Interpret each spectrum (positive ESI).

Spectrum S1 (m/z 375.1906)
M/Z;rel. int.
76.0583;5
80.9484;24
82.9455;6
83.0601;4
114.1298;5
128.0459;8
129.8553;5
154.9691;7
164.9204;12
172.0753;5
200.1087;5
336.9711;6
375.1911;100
Small ions: 172.0753 C11H10NO+, 83.0601 C4H7N2+. RT = 22 s

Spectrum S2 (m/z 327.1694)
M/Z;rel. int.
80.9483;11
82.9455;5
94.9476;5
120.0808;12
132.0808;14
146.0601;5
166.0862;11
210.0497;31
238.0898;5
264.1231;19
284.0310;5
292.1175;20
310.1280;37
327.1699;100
Small ions: 166.0862 C9H12NO2+, 132.0808 C9H10N+, 120.0808 C8H10N+. Often a marker: 120.0808 (phenylalanine immonium); isomers are possible. RT = 32 s

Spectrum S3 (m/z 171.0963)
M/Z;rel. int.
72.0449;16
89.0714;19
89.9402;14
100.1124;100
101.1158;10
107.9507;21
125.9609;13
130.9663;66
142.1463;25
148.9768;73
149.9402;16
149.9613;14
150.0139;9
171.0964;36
Unassigned. RT = 83 s

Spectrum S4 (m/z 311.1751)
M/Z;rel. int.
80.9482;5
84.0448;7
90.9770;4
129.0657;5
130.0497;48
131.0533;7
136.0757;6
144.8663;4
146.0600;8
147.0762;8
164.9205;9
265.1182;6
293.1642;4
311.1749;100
Small ions: 147.0762 C5H11N2O3+, 136.0757 C8H10NO+, 129.0657 C5H9N2O2+, 84.0448 C4H6NO+. Often a marker: 84.0448 (glutamate or glutamine fragment); isomers are possible. RT = 116 s

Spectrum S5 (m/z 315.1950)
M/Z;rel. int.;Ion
64.9781;5;
80.9484;4;
90.9770;7;
93.0703;4;
133.1012;3;
135.1169;4;
147.0803;100;C10H11O+
148.0836;8;
149.0597;13;C9H9O2+
161.0958;4;
187.1115;11;C13H15O+
269.1902;4;
308.1782;3;
315.1953;18;C20H27O3+ precursor
Ion C20H27O3+, likely [M+H]+ of C20H26O3; structure open. (p = 0.73). RT = 255 s.
Ranked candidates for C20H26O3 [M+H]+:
CC(C)c1ccc2c(c1)C(=O)CC1C(C)(C(=O)O)CCCC21C 0.29
C=C(C)c1ccc2c(c1)CCC1C(C)(CCCC1(C)C(=O)O)O2 0.04
12-Oxograndiflorenic acid, C=C1CC23CCC4C(C)(C(=O)O)CCCC4(C)C2=CC(=O)C1C3 0.03
other 0.64

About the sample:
Organism or sample type: Homo sapiens
Acquired on: Q Exactive
Material: blood plasma
Title: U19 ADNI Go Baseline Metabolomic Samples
